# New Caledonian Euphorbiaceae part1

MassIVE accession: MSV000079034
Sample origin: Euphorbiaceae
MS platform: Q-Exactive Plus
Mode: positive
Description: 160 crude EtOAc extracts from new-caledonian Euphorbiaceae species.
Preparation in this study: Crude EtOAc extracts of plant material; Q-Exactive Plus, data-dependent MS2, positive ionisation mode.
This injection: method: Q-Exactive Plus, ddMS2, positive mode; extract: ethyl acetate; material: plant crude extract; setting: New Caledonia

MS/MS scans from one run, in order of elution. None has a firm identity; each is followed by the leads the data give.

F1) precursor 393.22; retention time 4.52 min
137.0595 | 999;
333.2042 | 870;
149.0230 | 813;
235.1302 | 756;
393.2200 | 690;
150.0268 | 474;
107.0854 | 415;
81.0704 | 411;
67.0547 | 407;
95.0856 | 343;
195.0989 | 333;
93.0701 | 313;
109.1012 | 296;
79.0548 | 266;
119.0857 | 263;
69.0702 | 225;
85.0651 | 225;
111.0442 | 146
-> Low-mass fragments fit 119.0857 C9H11+, 111.0442 C6H7O2+, 109.1012 C8H13+, 107.0854 C8H11+, 95.0856 C7H11+, 93.0701 C7H9+, 85.0651 C5H9O+, 81.0704 C6H9+, 79.0548 C6H7+, 69.0702 C5H9+, 67.0547 C5H7+. Formula: undetermined. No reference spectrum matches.

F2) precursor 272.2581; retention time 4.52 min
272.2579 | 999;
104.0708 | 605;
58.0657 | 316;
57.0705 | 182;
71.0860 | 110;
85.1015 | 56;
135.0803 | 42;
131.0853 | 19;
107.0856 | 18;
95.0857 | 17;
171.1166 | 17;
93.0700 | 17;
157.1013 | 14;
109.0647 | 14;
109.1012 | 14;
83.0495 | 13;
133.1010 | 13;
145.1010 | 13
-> Low-mass fragments fit 104.0708 C4H10NO2+, 85.1015 C6H13+, 71.0860 C5H11+, 58.0657 C3H8N+, 57.0705 C4H9+. Formula: undetermined. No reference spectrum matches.

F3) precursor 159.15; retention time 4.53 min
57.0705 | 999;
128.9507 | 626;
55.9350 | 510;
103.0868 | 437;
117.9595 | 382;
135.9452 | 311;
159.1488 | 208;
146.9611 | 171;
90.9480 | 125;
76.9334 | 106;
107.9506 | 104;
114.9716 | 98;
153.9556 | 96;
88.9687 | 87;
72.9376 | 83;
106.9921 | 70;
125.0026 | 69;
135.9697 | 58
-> Low-mass fragments fit 103.0868 C4H11N2O+, 57.0705 C4H9+. Formula: undetermined. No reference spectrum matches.

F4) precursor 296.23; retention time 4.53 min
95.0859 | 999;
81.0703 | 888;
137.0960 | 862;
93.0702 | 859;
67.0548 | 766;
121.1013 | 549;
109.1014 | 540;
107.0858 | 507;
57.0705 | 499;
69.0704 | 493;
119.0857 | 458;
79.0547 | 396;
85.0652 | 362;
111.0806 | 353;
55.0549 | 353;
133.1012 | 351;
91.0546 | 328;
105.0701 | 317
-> The ion is C18H31O3+. What was isolated is the M+1 isotope of that ion.

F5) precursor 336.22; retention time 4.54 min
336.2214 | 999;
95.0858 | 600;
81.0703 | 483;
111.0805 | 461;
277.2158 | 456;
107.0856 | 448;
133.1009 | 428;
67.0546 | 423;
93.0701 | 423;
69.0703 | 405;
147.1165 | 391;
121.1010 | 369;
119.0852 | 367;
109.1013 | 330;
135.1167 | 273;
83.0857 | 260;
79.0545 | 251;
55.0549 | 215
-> Low-mass fragments fit 147.1165 C11H15+, 119.0852 C9H11+, 111.0805 C7H11O+, 109.1013 C8H13+, 107.0856 C8H11+, 95.0858 C7H11+, 93.0701 C7H9+, 83.0857 C6H11+, 81.0703 C6H9+, 79.0545 C6H7+, 69.0703 C5H9+, 67.0546 C5H7+, 55.0549 C4H7+. Formula: undetermined. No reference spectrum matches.

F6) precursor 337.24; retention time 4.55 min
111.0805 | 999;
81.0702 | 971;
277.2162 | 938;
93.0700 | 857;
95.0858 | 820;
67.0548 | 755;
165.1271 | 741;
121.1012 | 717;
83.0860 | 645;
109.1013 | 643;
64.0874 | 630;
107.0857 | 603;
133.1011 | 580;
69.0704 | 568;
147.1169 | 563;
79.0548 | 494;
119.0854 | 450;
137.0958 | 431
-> Low-mass fragments fit 147.1169 C11H15+, 119.0854 C9H11+, 111.0805 C7H11O+, 109.1013 C8H13+, 107.0857 C8H11+, 95.0858 C7H11+, 93.0700 C7H9+, 83.0860 C6H11+, 81.0702 C6H9+, 79.0548 C6H7+, 69.0704 C5H9+, 67.0548 C5H7+. Formula: undetermined. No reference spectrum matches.

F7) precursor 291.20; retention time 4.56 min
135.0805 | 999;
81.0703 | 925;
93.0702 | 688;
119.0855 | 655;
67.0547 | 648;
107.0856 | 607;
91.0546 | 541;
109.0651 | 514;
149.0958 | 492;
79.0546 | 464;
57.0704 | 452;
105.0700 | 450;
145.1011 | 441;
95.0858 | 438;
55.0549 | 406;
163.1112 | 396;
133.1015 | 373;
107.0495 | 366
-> Low-mass fragments fit 91.0546 C7H7+, 81.0703 C6H9+, 79.0546 C6H7+, 67.0547 C5H7+, 57.0704 C4H9+, 55.0549 C4H7+. Formula: undetermined. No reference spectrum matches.

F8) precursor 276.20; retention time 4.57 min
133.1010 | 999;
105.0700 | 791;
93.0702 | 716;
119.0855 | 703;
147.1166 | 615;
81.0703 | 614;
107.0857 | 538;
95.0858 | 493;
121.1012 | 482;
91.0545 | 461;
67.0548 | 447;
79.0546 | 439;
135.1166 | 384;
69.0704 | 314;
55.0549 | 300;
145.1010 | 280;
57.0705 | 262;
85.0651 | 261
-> Low-mass fragments fit 85.0651 C5H9O+, 69.0704 C5H9+, 67.0548 C5H7+, 57.0705 C4H9+, 55.0549 C4H7+. Formula: undetermined. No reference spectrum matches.

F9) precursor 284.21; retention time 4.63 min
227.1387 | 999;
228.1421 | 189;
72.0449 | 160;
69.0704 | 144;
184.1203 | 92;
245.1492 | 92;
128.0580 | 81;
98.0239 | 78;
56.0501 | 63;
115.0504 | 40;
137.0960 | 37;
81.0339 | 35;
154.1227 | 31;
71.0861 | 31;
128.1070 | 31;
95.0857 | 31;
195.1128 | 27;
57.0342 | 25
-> Low-mass fragments fit 72.0449 C3H6NO+, 69.0704 C5H9+, 56.0501 C3H6N+. Formula: undetermined. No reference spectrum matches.

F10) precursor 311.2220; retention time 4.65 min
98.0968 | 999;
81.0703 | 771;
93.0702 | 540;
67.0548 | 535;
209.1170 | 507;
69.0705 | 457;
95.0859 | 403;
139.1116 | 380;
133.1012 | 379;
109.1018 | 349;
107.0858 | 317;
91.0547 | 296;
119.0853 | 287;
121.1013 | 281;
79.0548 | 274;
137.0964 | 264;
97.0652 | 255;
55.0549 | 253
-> Low-mass fragments fit 137.0964 C9H13O+, 119.0853 C9H11+, 109.1018 C8H13+, 107.0858 C8H11+, 98.0968 C6H12N+, 97.0652 C6H9O+, 95.0859 C7H11+, 93.0702 C7H9+, 91.0547 C7H7+, 81.0703 C6H9+, 79.0548 C6H7+, 69.0705 C5H9+, 67.0548 C5H7+, 55.0549 C4H7+. Formula: undetermined. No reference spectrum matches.

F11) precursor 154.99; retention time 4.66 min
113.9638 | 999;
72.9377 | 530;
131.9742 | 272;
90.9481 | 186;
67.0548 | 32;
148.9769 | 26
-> Likely inorganic or metal-containing ion.

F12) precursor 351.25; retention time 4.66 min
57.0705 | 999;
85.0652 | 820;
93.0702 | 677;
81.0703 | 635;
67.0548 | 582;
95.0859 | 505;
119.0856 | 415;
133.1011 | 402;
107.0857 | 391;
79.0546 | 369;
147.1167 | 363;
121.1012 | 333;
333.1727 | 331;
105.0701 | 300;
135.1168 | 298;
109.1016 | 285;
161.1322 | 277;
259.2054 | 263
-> Low-mass fragments fit 147.1167 C11H15+, 119.0856 C9H11+, 109.1016 C8H13+, 107.0857 C8H11+, 105.0701 C8H9+, 95.0859 C7H11+, 93.0702 C7H9+, 85.0652 C5H9O+, 81.0703 C6H9+, 79.0546 C6H7+, 67.0548 C5H7+, 57.0705 C4H9+. Formula: undetermined. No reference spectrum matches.

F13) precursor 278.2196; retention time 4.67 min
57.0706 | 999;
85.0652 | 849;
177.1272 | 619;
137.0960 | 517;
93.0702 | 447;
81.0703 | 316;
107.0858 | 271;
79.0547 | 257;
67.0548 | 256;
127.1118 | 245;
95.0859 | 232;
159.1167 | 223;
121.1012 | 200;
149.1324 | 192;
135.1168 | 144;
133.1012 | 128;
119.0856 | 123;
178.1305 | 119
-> Tentative composition C18H29O2+. What was isolated is the M+1 isotope of that ion.

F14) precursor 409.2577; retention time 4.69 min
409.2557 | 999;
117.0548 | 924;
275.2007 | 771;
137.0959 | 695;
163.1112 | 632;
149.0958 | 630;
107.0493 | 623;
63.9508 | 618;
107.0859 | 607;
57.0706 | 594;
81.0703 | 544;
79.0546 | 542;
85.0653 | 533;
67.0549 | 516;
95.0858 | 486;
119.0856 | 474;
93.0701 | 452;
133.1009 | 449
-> Low-mass fragments fit 119.0856 C9H11+, 117.0548 C5H9O3+, 107.0859 C8H11+, 107.0493 C7H7O+, 95.0858 C7H11+, 93.0701 C7H9+, 85.0653 C5H9O+, 81.0703 C6H9+, 79.0546 C6H7+, 67.0549 C5H7+, 57.0706 C4H9+. Formula: undetermined. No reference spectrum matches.

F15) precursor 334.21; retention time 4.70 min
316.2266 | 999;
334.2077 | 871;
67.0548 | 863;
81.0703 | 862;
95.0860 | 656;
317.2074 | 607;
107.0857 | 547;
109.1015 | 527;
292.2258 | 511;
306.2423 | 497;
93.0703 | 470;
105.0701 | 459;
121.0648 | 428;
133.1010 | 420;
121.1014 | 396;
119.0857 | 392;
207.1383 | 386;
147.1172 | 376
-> Low-mass fragments fit 147.1172 C11H15+, 119.0857 C9H11+, 109.1015 C8H13+, 107.0857 C8H11+, 105.0701 C8H9+, 95.0860 C7H11+, 93.0703 C7H9+, 81.0703 C6H9+, 67.0548 C5H7+. Formula: undetermined. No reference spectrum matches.

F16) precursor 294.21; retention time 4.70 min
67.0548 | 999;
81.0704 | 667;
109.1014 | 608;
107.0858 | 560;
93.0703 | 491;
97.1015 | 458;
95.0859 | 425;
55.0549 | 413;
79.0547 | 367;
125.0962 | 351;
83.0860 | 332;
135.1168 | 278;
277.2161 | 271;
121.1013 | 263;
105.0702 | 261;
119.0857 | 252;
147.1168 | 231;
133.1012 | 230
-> Low-mass fragments fit 93.0703 C7H9+, 83.0860 C6H11+, 81.0704 C6H9+, 79.0547 C6H7+, 67.0548 C5H7+, 55.0549 C4H7+. Formula: undetermined. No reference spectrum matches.

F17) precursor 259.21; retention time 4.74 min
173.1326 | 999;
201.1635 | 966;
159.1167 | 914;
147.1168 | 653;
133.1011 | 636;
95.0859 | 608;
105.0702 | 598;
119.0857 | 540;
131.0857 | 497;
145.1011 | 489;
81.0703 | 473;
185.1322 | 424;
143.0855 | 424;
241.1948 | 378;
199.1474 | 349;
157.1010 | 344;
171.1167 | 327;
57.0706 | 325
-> Low-mass fragments fit 57.0706 C4H9+. Formula: undetermined. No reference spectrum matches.

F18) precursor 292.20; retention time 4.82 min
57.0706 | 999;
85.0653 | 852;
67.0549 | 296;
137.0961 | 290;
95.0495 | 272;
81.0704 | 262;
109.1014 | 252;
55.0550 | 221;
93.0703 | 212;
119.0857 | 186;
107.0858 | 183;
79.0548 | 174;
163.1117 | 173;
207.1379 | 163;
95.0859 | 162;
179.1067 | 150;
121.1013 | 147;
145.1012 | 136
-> Low-mass fragments fit 145.1012 C11H13+, 109.1014 C8H13+, 107.0858 C8H11+, 95.0859 C7H11+, 95.0495 C6H7O+, 93.0703 C7H9+, 85.0653 C5H9O+, 81.0704 C6H9+, 79.0548 C6H7+, 67.0549 C5H7+, 57.0706 C4H9+, 55.0550 C4H7+. Formula: undetermined. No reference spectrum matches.

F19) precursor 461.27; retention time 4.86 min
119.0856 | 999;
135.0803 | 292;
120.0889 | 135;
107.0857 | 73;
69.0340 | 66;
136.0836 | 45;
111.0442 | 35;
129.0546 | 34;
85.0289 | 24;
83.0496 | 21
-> Low-mass fragments fit 119.0856 C9H11+, 107.0857 C8H11+, 69.0340 C4H5O+. Formula: undetermined. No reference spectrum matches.

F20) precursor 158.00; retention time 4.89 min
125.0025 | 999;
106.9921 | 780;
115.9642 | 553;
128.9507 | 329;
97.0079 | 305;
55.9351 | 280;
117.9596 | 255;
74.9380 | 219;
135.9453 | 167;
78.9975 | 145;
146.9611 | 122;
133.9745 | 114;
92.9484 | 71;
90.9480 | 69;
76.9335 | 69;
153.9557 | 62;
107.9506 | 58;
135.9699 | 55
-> Likely inorganic or metal-containing ion.

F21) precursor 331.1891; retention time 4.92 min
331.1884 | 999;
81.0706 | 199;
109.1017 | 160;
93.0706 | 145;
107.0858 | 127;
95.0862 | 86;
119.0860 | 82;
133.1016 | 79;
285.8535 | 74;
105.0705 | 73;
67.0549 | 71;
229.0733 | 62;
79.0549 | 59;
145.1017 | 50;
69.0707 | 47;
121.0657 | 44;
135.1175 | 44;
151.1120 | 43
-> Low-mass fragments fit 151.1120 C10H15O+, 145.1017 C11H13+, 121.0657 C8H9O+, 119.0860 C9H11+, 109.1017 C8H13+, 107.0858 C8H11+, 105.0705 C8H9+, 95.0862 C7H11+, 93.0706 C7H9+, 81.0706 C6H9+, 79.0549 C6H7+, 69.0707 C5H9+, 67.0549 C5H7+. Formula: undetermined. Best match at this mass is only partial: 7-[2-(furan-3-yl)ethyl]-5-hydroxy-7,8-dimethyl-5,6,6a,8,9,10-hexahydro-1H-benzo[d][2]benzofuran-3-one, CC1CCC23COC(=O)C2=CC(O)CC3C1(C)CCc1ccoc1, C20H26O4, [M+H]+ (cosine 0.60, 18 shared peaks).

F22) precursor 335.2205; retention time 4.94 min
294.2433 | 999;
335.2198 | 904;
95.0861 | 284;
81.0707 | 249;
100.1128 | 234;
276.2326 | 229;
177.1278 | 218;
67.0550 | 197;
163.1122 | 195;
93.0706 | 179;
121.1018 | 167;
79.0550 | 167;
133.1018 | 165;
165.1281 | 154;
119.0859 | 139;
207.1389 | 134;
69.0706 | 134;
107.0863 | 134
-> Low-mass fragments fit 165.1281 C11H17O+, 163.1122 C11H15O+, 119.0859 C9H11+, 107.0863 C8H11+, 100.1128 C6H14N+, 95.0861 C7H11+, 93.0706 C7H9+, 81.0707 C6H9+, 79.0550 C6H7+, 69.0706 C5H9+, 67.0550 C5H7+. Formula: undetermined. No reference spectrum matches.

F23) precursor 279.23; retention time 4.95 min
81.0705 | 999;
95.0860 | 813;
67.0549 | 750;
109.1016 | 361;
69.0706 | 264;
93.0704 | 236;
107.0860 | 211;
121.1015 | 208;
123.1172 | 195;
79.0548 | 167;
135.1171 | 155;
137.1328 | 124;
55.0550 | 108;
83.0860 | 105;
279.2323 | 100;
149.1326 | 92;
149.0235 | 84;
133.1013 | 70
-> Low-mass fragments fit 149.1326 C11H17+, 83.0860 C6H11+, 79.0548 C6H7+, 69.0706 C5H9+, 67.0549 C5H7+, 55.0550 C4H7+. Formula: undetermined. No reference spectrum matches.

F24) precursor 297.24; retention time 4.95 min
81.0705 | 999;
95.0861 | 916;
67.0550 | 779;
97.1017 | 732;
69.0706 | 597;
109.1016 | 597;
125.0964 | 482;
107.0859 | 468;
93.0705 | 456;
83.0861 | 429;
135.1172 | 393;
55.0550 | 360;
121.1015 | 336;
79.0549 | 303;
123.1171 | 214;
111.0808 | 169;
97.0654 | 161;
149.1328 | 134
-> Low-mass fragments fit 97.1017 C7H13+, 97.0654 C6H9O+, 95.0861 C7H11+, 93.0705 C7H9+, 83.0861 C6H11+, 81.0705 C6H9+, 79.0549 C6H7+, 69.0706 C5H9+, 67.0550 C5H7+, 55.0550 C4H7+. Formula: undetermined. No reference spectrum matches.

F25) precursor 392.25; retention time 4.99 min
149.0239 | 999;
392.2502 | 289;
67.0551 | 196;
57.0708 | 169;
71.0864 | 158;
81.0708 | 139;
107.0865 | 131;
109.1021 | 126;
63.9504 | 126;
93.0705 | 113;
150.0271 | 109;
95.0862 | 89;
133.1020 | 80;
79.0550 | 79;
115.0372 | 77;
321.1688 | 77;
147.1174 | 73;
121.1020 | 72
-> The ion is C23H35O5+. What was isolated is the M+1 isotope of that ion.
